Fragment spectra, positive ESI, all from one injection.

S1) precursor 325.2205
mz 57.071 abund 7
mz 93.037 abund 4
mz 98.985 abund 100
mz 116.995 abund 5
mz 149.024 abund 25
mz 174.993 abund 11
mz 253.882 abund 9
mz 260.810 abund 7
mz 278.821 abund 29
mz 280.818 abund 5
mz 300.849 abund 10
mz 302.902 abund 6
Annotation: Ion formula probably C18H30NO4+. The selected precursor is its M+1 isotope peak. Retention 13.4 min.

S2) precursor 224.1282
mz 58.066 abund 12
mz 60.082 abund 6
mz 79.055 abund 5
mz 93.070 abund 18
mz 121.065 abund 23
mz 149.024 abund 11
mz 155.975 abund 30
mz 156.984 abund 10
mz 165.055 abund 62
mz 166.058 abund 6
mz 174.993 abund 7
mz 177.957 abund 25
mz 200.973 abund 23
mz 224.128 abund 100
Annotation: Ion formula probably C12H18NO3+. (p = 0.76). Retention 13.4 min.
Annotated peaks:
- 224.128 C12H18NO3+ precursor
- 165.055 C9H9O3+
- 121.065 C8H9O+
- 93.070 C7H9+
- 79.055 C6H7+
- 60.082 C3H10N+
- 58.066 C3H8N+

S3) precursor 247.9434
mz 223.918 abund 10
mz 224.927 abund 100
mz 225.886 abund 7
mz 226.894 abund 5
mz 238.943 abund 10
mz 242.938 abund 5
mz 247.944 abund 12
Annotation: Reads as inorganic or metal-containing ion. (p = 0.80). Retention 13.4 min.

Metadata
Acquired on: Q Exactive Plus
Study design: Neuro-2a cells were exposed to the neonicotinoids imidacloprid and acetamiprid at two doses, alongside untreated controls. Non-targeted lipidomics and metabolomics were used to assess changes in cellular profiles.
Run details: run type: pooled QC
Project: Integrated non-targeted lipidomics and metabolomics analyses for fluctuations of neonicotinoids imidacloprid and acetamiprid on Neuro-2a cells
